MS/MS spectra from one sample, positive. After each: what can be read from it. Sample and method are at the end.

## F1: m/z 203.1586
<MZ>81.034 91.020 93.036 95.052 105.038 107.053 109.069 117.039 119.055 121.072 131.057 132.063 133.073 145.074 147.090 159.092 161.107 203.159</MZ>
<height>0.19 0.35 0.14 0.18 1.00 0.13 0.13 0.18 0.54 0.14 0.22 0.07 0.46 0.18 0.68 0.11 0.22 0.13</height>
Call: Unknown. RT = 5.3 min

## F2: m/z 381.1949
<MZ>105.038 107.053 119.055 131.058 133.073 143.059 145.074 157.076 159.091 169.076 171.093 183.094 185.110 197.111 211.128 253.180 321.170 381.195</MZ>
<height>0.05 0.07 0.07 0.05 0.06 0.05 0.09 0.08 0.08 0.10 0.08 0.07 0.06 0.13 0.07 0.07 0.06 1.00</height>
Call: Ion formula probably C19H22FN8+. A better scan would help confirm this. RT = 5.3 min

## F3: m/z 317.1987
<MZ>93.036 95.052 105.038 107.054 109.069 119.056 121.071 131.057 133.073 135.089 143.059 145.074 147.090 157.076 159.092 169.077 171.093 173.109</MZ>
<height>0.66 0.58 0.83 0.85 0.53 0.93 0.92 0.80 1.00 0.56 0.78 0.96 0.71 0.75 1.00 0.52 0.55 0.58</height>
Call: Low-mass fragments fit 157.076 C10H9N2+. RT = 5.4 min

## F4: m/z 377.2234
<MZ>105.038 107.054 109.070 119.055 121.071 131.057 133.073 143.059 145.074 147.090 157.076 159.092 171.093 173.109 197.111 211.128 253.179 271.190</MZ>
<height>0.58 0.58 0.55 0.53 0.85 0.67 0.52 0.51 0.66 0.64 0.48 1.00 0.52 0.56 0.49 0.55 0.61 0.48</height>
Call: Low-mass fragments fit 157.076 C10H9N2+. RT = 5.4 min

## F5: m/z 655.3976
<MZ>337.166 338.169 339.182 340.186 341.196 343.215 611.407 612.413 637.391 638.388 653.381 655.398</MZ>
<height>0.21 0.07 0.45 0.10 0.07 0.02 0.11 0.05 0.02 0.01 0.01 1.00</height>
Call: Precursor loses CO2 to 611.407. C40H56NaO6+; most likely C40H56O6 as [M+Na]+. No structure assigned. RT = 5.5 min

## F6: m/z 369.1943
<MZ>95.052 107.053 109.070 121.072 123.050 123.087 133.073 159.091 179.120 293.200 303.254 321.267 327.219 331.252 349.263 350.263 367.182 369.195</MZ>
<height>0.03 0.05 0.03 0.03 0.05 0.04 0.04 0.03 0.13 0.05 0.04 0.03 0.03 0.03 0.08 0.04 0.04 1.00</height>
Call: No confident match or formula. RT = 5.5 min

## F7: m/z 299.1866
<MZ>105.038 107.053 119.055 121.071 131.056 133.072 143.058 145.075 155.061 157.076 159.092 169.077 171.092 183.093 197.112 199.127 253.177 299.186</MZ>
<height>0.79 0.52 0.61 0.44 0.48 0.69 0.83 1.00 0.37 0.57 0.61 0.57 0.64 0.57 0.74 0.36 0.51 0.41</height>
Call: Low-mass fragments fit 171.092 C11H11N2+, 157.076 C10H9N2+. RT = 5.5 min

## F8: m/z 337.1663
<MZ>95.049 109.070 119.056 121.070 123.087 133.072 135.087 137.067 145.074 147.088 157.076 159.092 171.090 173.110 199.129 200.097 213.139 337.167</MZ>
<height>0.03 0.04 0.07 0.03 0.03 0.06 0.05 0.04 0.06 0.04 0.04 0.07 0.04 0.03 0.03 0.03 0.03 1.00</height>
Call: Ion formula probably C19H21N4O2+. RT = 5.5 min

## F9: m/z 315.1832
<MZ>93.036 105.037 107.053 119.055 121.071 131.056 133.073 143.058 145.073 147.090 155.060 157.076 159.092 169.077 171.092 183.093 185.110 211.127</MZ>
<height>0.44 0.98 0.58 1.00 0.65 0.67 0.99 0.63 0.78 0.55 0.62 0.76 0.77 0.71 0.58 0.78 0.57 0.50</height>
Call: Low-mass fragments fit 157.076 C10H9N2+. RT = 5.5 min

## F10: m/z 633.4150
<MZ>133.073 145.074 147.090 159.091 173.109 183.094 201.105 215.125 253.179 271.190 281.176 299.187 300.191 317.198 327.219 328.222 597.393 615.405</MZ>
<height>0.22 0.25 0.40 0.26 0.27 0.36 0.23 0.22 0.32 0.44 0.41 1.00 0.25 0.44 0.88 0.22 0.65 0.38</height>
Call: Precursor loses 2 H2O to 597.393. Ion formula probably C40H57O6+. This ion alone may not settle the call. RT = 5.5 min

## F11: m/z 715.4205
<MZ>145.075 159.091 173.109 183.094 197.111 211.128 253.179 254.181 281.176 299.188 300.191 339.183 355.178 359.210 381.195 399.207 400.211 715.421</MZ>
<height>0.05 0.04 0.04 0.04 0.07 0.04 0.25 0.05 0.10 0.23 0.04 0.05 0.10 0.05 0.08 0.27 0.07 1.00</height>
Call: Not annotated. RT = 5.5 min

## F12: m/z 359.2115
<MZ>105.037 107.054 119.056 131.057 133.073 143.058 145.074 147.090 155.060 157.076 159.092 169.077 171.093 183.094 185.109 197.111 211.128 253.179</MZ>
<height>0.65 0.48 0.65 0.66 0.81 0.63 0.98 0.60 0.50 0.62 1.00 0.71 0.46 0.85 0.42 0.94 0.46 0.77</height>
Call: Low-mass fragments fit 157.076 C10H9N2+. RT = 5.6 min

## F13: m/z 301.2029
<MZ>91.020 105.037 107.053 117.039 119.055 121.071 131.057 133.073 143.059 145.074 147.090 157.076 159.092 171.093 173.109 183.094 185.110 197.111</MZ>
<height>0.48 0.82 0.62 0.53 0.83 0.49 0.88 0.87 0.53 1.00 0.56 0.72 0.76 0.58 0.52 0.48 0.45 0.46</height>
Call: Low-mass fragments fit 157.076 C10H9N2+. RT = 5.6 min

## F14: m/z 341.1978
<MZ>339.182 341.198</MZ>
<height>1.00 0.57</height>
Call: Ion formula probably C18H29O6+. Possibly formed in the source. RT = 5.6 min

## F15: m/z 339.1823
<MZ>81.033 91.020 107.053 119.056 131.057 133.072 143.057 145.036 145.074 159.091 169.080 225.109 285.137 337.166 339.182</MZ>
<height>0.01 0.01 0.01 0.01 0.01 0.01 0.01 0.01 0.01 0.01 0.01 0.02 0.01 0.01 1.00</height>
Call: Ion formula C18H27O6+; adduct and structure open. Possibly formed in the source. RT = 5.7 min

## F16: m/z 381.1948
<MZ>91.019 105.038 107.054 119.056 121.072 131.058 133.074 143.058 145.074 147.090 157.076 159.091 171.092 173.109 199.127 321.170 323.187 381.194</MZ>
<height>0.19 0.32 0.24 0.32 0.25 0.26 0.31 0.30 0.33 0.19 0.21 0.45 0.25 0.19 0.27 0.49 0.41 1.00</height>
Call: Low-mass fragments fit 171.092 C11H11N2+, 157.076 C10H9N2+. RT = 5.9 min

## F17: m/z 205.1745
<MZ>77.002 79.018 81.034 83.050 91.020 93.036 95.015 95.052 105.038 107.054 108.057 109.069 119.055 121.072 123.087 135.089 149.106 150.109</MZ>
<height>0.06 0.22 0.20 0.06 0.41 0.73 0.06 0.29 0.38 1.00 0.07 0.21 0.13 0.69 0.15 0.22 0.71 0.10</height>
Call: Unassigned. RT = 5.9 min

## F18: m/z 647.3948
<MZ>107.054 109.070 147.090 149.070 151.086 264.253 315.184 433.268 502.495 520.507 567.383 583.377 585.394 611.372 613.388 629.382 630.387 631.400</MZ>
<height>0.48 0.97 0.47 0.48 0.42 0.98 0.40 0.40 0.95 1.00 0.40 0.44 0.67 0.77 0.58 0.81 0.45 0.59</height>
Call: Precursor loses H2O to 629.382, 2 H2O to 611.372, CH2O2 + H2O to 583.377. Low-mass fragments fit 151.086 C8H11N2O+. RT = 6.0 min

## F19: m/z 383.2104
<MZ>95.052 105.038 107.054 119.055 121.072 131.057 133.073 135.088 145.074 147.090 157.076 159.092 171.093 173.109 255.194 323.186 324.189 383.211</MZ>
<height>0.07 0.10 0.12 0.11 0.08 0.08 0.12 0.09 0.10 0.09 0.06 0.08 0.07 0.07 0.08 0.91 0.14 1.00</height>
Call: Low-mass fragments fit 157.076 C10H9N2+. RT = 6.0 min

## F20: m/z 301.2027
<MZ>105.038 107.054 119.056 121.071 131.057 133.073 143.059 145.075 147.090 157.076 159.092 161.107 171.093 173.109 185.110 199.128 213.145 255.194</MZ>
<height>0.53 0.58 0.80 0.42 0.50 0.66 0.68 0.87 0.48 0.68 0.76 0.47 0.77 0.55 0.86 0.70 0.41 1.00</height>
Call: Low-mass fragments fit 161.107 C10H13N2+, 157.076 C10H9N2+. RT = 6.0 min

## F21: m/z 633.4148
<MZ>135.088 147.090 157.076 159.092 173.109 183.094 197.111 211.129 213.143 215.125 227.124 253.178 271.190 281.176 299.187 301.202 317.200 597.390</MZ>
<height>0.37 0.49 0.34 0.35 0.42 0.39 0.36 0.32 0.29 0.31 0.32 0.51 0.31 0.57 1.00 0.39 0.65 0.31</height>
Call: Ion formula probably C40H57O6+. This ion alone may not settle the call. Much of the strong signal is not assigned to this ion. RT = 6.0 min

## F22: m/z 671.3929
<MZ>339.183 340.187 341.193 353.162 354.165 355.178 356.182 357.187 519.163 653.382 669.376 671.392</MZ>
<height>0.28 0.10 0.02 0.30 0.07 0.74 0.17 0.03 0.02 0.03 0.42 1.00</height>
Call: Ion formula probably C40H56NaO7+. This ion alone may not settle the call. RT = 6.1 min

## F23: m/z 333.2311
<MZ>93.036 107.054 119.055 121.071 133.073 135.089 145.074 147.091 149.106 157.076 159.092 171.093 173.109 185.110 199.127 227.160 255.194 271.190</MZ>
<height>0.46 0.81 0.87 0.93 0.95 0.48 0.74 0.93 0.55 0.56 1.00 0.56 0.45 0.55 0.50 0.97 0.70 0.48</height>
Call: Low-mass fragments fit 157.076 C10H9N2+. RT = 6.1 min

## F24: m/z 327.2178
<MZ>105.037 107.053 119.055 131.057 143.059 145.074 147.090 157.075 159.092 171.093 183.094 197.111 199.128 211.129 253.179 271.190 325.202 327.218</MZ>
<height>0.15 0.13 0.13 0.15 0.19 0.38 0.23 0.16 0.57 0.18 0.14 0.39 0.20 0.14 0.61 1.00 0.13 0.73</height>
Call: No annotation. RT = 6.1 min

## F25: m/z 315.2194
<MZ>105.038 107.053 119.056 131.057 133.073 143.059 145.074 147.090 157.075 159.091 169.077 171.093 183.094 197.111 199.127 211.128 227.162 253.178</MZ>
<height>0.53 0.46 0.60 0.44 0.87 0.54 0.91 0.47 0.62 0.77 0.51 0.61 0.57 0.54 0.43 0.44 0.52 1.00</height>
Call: Not annotated. RT = 6.1 min

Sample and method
Organism: Sarcophyton glaucum
Instrument: maXis
Method: C18 reverse phase, ESI positive, maXis
Latitude and longitude as deposited: 7.18 N, 134.36 E
Extract: dichloromethane-methanol (1:1)
Setting: Wonder Channel
Material: soft coral crude extract
Strain: S. glaucum clade F
Data set: Sarcophyton coral samples from Palau
